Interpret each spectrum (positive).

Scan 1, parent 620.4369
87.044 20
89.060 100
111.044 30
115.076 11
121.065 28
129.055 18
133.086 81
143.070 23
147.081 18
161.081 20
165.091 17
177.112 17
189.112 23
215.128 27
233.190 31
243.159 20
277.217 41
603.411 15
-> Tentatively CCCCCCCCc1ccc(OCCOCCOCCOCCOCCOCCOCCOCCOCCO)cc1 or a related isomer (C32H58O10, [M+NH4]+). Retention 629 s.
Peak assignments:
603.411 C32H59O10+ loss of NH3
277.217 C18H29O2+
243.159 C13H23O4+
233.190 C16H25O+
215.128 C11H19O4+
189.112 C9H17O4+
177.112 C8H17O4+
165.091 C10H13O2+
161.081 C7H13O4+
147.081 C10H11O+
143.070 C7H11O3+
133.086 C6H13O3+
129.055 C6H9O3+
121.065 C8H9O+
115.076 C6H11O2+
111.044 C6H7O2+
89.060 C4H9O2+
87.044 C4H7O2+
Possible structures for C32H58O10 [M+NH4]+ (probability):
CCCCCCCCc1ccc(OCCOCCOCCOCCOCCOCCOCCOCCOCCO)cc1 17%
Igepal CA, CC(C)(C)CC(C)(C)c1ccc(OCCOCCOCCOCCOCCOCCOCCOCCOCCO)cc1 17%
other 66%

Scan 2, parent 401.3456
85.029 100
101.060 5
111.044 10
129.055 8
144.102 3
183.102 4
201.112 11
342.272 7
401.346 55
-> Ion formula probably C23H46NO4+. The selected precursor is its M+1 isotope peak. Retention 608 s.

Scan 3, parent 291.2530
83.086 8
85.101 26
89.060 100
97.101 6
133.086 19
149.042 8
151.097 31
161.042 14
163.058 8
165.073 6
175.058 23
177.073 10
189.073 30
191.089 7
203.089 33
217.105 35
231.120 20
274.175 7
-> Tentatively 2-[2-(2-decoxyethoxy)ethoxy]ethanol, CCCCCCCCCCOCCOCCOCCO or a related isomer (C16H34O4, [M+H]+). Likely class: Organooxygen compounds. Retention 627 s.
Peak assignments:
151.097 C6H15O4+
97.101 C7H13+
85.101 C6H13+
83.086 C6H11+
Possible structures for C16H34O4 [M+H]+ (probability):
2-[2-(2-decoxyethoxy)ethoxy]ethanol, CCCCCCCCCCOCCOCCOCCO 54%
2-[2-[2-(8-methylnonoxy)ethoxy]ethoxy]ethanol, CC(C)CCCCCCCOCCOCCOCCO 7%
2-[2-[2-(3-methylnonoxy)ethoxy]ethoxy]ethanol, CCCCCCC(C)CCOCCOCCOCCO 3%
2-[2-[2-(7-methylnonoxy)ethoxy]ethoxy]ethanol, CCC(C)CCCCCCOCCOCCOCCO 3%
other 33%

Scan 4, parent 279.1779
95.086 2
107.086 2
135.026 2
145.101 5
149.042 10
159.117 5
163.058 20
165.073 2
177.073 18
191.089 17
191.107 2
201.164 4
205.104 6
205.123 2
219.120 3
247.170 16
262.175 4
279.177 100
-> Ion formula probably C17H27OS+. Retention 625 s.
Peak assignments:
279.177 C17H27OS+ (precursor)
262.175 C17H26S+•
219.120 C14H19S+ loss of C3H8O
205.104 C13H17S+ loss of C4H10O
201.164 C15H21+ loss of C2H6OS
191.089 C12H15S+ loss of C5H12O
177.073 C11H13S+
165.073 C10H13S+
163.058 C10H11S+
159.117 C12H15+
149.042 C9H9S+
145.101 C11H13+
135.026 C8H7S+
107.086 C8H11+
95.086 C7H11+

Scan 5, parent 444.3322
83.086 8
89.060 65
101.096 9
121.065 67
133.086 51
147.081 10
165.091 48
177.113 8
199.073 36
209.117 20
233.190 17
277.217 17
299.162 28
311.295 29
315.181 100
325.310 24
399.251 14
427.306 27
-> Tentatively CC(C)(C)CC(C)(C)c1ccc(OCCOCCOCCOCCOCCO)cc1 or a related isomer (C24H42O6, [M+NH4]+). Likely class: Benzene and substituted derivatives. Retention 631 s.
Peak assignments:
427.306 C24H43O6+ loss of NH3
325.310 C21H41O2+
315.181 C16H27O6+
311.295 C20H39O2+
233.190 C16H25O+
209.117 C12H17O3+
165.091 C10H13O2+
147.081 C10H11O+
121.065 C8H9O+
101.096 C6H13O+
83.086 C6H11+
Possible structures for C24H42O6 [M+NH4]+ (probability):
CC(C)(C)CC(C)(C)c1ccc(OCCOCCOCCOCCOCCO)cc1 35%
other 65%

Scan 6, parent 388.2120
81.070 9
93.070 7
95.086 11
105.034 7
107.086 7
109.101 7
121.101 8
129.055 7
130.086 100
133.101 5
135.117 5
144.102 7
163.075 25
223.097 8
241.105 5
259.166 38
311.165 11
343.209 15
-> Ion formula C22H30NO5+; adduct and structure open. A better scan would help confirm this. Retention 633 s.
Peak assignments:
311.165 C20H23O3+ loss of C2H7NO2
223.097 C12H15O4+
163.075 C10H11O2+
135.117 C10H15+
133.101 C10H13+
129.055 C6H9O3+
121.101 C9H13+
109.101 C8H13+
107.086 C8H11+
105.034 C7H5O+
95.086 C7H11+
93.070 C7H9+
81.070 C6H9+

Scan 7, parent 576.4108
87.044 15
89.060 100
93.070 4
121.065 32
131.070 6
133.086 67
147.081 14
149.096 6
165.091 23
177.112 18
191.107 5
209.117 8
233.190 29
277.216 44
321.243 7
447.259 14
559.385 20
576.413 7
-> [M+NH4]+ of C30H54O9; best candidate, uncertain: Anapoe-X-114, CC(C)(C)CC(C)(C)c1ccc(OCCOCCOCCOCCOCCOCCOCCOCCO)cc1. Retention 629 s.
Peak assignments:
576.413 C30H58NO9+ (precursor)
559.385 C30H55O9+ loss of NH3
447.259 C22H39O9+
277.216 C18H29O2+
233.190 C16H25O+
209.117 C12H17O3+
191.107 C12H15O2+
177.112 C8H17O4+
165.091 C10H13O2+
149.096 C10H13O+
147.081 C10H11O+
133.086 C6H13O3+
131.070 C6H11O3+
121.065 C8H9O+
93.070 C7H9+
89.060 C4H9O2+
87.044 C4H7O2+
Possible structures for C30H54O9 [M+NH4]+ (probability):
Anapoe-X-114, CC(C)(C)CC(C)(C)c1ccc(OCCOCCOCCOCCOCCOCCOCCOCCO)cc1 53%
CCCCCCCCc1ccc(OCCOCCOCCOCCOCCOCCOCCOCCO)cc1 11%
other 36%

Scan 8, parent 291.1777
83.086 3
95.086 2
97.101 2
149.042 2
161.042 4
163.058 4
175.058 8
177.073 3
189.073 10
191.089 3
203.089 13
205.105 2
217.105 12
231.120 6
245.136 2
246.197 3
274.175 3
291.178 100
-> Ion formula probably C18H27OS+. Retention 624 s.
Peak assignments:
291.178 C18H27OS+ (precursor)
274.175 C18H26S+•
245.136 C16H21S+ loss of C2H6O
231.120 C15H19S+ loss of C3H8O
217.105 C14H17S+ loss of C4H10O
205.105 C13H17S+ loss of C5H10O
203.089 C13H15S+ loss of C5H12O
191.089 C12H15S+
189.073 C12H13S+
177.073 C11H13S+
175.058 C11H11S+
163.058 C10H11S+
161.042 C10H9S+
149.042 C9H9S+
97.101 C7H13+
95.086 C7H11+
83.086 C6H11+

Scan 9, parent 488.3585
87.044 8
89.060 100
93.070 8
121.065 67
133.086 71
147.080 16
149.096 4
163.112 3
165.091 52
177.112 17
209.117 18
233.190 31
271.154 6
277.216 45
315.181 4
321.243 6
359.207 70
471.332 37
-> Likely CC(C)(C)CC(C)(C)c1ccc(OCCOCCOCCOCCOCCOCCO)cc1 (C26H46O7, [M+NH4]+). Likely class: Benzene and substituted derivatives. Retention 630 s.
Peak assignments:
471.332 C26H47O7+ loss of NH3
359.207 C18H31O7+ (*c1ccc(OCCOCCOCCOCCOCCOCCO)cc1)
315.181 C16H27O6+
271.154 C14H23O5+
233.190 C16H25O+ (*CCOc1ccc(C(C)(C)CC(C)(C)C)cc1)
209.117 C12H17O3+
165.091 C10H13O2+
147.080 C10H11O+
121.065 C8H9O+
93.070 C7H9+
87.044 C4H7O2+
Possible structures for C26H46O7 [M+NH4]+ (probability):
CC(C)(C)CC(C)(C)c1ccc(OCCOCCOCCOCCOCCOCCO)cc1 78%
other 22%

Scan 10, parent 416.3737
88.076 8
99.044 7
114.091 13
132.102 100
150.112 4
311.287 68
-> Ion formula C24H50NO4+; adduct and structure open. A better scan would help confirm this. Retention 623 s.
Peak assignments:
132.102 C6H14NO2+
114.091 C6H12NO+
99.044 C5H7O2+
88.076 C4H10NO+

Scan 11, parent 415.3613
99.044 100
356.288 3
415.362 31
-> Probably CAR 17:0, C24H48NO4, as [M]+. The selected precursor is its M+1 isotope peak. Retention 622 s.

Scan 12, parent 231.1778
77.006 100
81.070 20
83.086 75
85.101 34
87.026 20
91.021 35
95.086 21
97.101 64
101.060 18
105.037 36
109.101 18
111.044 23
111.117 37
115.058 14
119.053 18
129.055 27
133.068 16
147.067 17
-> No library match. Tentative formulas, best first: C13H27OS+, score 0.69. If right, neutral C13H26OS, [M+H]+. If C13H27OS+: fragment formulas: 133.068 C6H13OS+, 119.053 C5H11OS+, 115.058 C6H11S+, 111.117 C8H15+, 109.101 C8H13+, 105.037 C4H9OS+, 97.101 C7H13+, 95.086 C7H11+, 91.021 C3H7OS+, 87.026 C4H7S+, 85.101 C6H13+, 83.086 C6H11+, 81.070 C6H9+, 77.006 C2H5OS+. Retention 591 s.

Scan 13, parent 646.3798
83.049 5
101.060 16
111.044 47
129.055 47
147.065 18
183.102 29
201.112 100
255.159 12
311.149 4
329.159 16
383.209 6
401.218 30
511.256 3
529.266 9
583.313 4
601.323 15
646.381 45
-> Ion formula probably C32H56NO12+. Retention 618 s.
Peak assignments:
646.381 C32H56NO12+ (precursor)
601.323 C30H49O12+ loss of C2H7N
529.266 C26H41O11+
401.218 C20H33O8+
329.159 C16H25O7+
255.159 C14H23O4+
201.112 C10H17O4+
183.102 C10H15O3+
147.065 C6H11O4+
129.055 C6H9O3+
111.044 C6H7O2+
101.060 C5H9O2+
83.049 C5H7O+
Possible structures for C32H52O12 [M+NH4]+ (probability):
O=C1CCCCCCC(=O)OCCCCOC(=O)CCCCC(=O)OCCCCOC(=O)CCCCC(=O)OCCCCO1 (in silico) 10%
other 90%

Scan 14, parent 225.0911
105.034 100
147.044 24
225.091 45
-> Likely Dibenzoylmethane, O=C(CC(=O)c1ccccc1)c1ccccc1 (C15H12O2, [M+H]+). Retention 633 s.
Peak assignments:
225.091 C15H13O2+ (precursor)
147.044 C9H7O2+ (*C(=O)CC(=O)c1ccccc1)
105.034 C7H5O+ benzoyl
Possible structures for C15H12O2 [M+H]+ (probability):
Dibenzoylmethane, O=C(CC(=O)c1ccccc1)c1ccccc1 77%
other 23%

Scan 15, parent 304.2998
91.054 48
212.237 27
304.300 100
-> Benzododecinium, CCCCCCCCCCCC[N+](C)(C)Cc1ccccc1 or a close isomer (C21H38N, [M]+). Likely class: Benzene and substituted derivatives. Retention 589 s.
Peak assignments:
304.300 C21H38N+ (precursor)
212.237 C14H30N+ loss of C7H8
91.054 C7H7+
Possible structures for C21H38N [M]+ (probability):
Benzododecinium, CCCCCCCCCCCC[N+](C)(C)Cc1ccccc1 97%
other 3%

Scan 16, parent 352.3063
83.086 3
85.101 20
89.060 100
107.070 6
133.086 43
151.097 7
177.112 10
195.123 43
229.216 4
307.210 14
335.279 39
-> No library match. No formula scored well. Neutral losses: NH3 to 335.279. By mass alone: 151.097 C6H15O4+, 133.086 C6H13O3+, 107.070 C4H11O3+, 89.060 C4H9O2+, 85.101 C6H13+. Retention 627 s.

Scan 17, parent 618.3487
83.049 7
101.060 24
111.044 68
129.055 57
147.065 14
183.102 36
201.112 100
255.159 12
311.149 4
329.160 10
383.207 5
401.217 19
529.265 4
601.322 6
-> Likely (AA-BD)3 cyclic, O=C1CCCCC(=O)OCCCCOC(=O)CCCCC(=O)OCCCCOC(=O)CCCCC(=O)OCCCCO1 (C30H48O12, [M+NH4]+). Likely class: Carboxylic acids and derivatives. Retention 618 s.
Peak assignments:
601.322 C30H49O12+ loss of NH3
401.217 C20H33O8+
383.207 C20H31O7+
329.160 C16H25O7+
255.159 C14H23O4+
201.112 C10H17O4+
183.102 C10H15O3+
147.065 C6H11O4+
129.055 C6H9O3+
111.044 C6H7O2+
101.060 C5H9O2+
83.049 C5H7O+
Possible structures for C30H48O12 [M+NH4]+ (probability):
(AA-BD)3 cyclic, O=C1CCCCC(=O)OCCCCOC(=O)CCCCC(=O)OCCCCOC(=O)CCCCC(=O)OCCCCO1 82%
other 18%

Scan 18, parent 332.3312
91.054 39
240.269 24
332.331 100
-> Tentatively Benzyl-dimethyl-tetradecylammonium, CCCCCCCCCCCCCC[N+](C)(C)Cc1ccccc1 or a related isomer (C23H42N, [M]+). Likely class: Benzene and substituted derivatives. Retention 610 s.
Peak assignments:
332.331 C23H42N+ (precursor)
240.269 C16H34N+ loss of C7H8
91.054 C7H7+
Possible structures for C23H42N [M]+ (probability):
Benzyl-dimethyl-tetradecylammonium, CCCCCCCCCCCCCC[N+](C)(C)Cc1ccccc1 32%
other 68%

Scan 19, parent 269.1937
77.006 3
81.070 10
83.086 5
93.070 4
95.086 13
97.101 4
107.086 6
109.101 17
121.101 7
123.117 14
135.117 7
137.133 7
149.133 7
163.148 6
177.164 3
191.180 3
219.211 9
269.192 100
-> Ion formula probably C16H29OS+. Retention 635 s.
Peak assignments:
269.192 C16H29OS+ (precursor)
219.211 C16H27+ loss of H2OS
191.180 C14H23+ loss of C2H6OS
177.164 C13H21+ loss of C3H8OS
163.148 C12H19+
149.133 C11H17+
137.133 C10H17+
135.117 C10H15+
123.117 C9H15+
121.101 C9H13+
109.101 C8H13+
107.086 C8H11+
97.101 C7H13+
95.086 C7H11+
93.070 C7H9+
83.086 C6H11+
81.070 C6H9+
77.006 C2H5OS+

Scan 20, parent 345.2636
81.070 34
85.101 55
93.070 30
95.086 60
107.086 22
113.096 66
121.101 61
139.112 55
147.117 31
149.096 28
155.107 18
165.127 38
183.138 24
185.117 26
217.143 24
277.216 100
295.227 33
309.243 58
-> A weak lead: FA 18:1;O3 methyl ester, C19H36O5, [M+H]+. Retention 609 s.
Peak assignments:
309.243 C19H33O3+ loss of 2 H2O
295.227 C18H31O3+ loss of CH6O2
277.216 C18H29O2+ loss of CH8O3
217.143 C11H21O4+
185.117 C10H17O3+
183.138 C11H19O2+
165.127 C11H17O+
155.107 C9H15O2+
149.096 C10H13O+
147.117 C11H15+
139.112 C9H15O+
121.101 C9H13+
113.096 C7H13O+
107.086 C8H11+
95.086 C7H11+
93.070 C7H9+
85.101 C6H13+
81.070 C6H9+

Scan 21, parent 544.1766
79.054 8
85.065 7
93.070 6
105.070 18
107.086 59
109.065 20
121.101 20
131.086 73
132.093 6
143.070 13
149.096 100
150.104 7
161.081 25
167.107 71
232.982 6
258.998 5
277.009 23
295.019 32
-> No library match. Tentative formulas, best first: C18H36NNaO14P+, score 0.15. By mass alone: 167.107 C10H15O2+, 161.081 C7H13O4+, 149.096 C10H13O+, 143.070 C7H11O3+, 131.086 C10H11+, 121.101 C9H13+, 109.065 C7H9O+, 107.086 C8H11+, 105.070 C8H9+, 93.070 C7H9+, 85.065 C5H9O+, 79.054 C6H7+. Retention 626 s.

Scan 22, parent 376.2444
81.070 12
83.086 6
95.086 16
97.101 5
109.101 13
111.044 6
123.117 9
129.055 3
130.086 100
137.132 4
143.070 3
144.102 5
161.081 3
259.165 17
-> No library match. Tentative formulas, best first: C17H34N3O6+, score 0.84. If right, neutral C17H33N3O6, [M+H]+. If C17H34N3O6+: fragments: 259.165 C12H23N2O4+, 144.102 C7H14NO2+, 137.132 C10H17+, 130.086 C6H12NO2+, 123.117 C9H15+, 111.044 C6H7O2+, 109.101 C8H13+, 97.101 C7H13+, 95.086 C7H11+, 83.086 C6H11+, 81.070 C6H9+. Retention 616 s.

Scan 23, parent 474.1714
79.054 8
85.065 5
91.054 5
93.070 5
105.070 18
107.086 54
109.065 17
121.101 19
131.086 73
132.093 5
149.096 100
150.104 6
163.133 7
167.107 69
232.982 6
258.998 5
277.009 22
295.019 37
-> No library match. No formula scored well. By mass alone: 167.107 C10H15O2+, 163.133 C8H19O3+, 149.096 C10H13O+, 131.086 C10H11+, 121.101 C9H13+, 109.065 C7H9O+, 107.086 C8H11+, 105.070 C8H9+, 93.070 C7H9+, 91.054 C7H7+, 85.065 C5H9O+, 79.054 C6H7+. Retention 632 s.

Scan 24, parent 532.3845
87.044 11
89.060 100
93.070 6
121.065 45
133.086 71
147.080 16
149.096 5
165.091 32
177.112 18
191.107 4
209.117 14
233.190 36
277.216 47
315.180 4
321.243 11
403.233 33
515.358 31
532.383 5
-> Likely CC(C)(C)CC(C)(C)c1ccc(OCCOCCOCCOCCOCCOCCOCCO)cc1 (C28H50O8, [M+NH4]+). Likely class: Benzene and substituted derivatives. Retention 630 s.
Peak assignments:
532.383 C28H54NO8+ (precursor)
515.358 C28H51O8+ loss of NH3
403.233 C20H35O8+ (*c1ccc(OCCOCCOCCOCCOCCOCCOCCO)cc1)
315.180 C16H27O6+
277.216 C18H29O2+ (*CCOCCOc1ccc(C(C)(C)CC(C)(C)C)cc1)
233.190 C16H25O+ (*CCOc1ccc(C(C)(C)CC(C)(C)C)cc1)
209.117 C12H17O3+
191.107 C12H15O2+
165.091 C10H13O2+
149.096 C10H13O+
147.080 C10H11O+
121.065 C8H9O+
93.070 C7H9+
87.044 C4H7O2+
Possible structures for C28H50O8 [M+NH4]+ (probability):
CC(C)(C)CC(C)(C)c1ccc(OCCOCCOCCOCCOCCOCCOCCO)cc1 74%
other 26%

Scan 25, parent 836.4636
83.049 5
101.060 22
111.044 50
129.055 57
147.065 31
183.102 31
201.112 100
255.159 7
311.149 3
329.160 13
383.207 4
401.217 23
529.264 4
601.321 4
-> Likely formula C40H66O17 ([M+NH4]+, ion C40H70NO17+). Retention 597 s.
Peak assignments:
529.264 C26H41O11+
401.217 C20H33O8+
329.160 C16H25O7+
255.159 C14H23O4+
201.112 C10H17O4+
183.102 C10H15O3+
147.065 C6H11O4+
129.055 C6H9O3+
111.044 C6H7O2+
101.060 C5H9O2+
83.049 C5H7O+
Possible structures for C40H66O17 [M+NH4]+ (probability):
O=C(O)CCCCC(=O)OCCCCOC(=O)CCCCC(=O)OCCCCOC(=O)CCCCC(=O)OCCCCOC(=O)CCCCC(=O)OCCCCO (in silico) 20%
other 80%

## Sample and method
Source given for the study: environmental samples
MS platform: Q Exactive
Study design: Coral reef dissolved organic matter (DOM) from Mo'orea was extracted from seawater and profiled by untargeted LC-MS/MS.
Method: Q Exactive LC-MS/MS, PPL extract
Setting: coral reef, Mo'orea
Material: seawater DOM (PPL extract)
Data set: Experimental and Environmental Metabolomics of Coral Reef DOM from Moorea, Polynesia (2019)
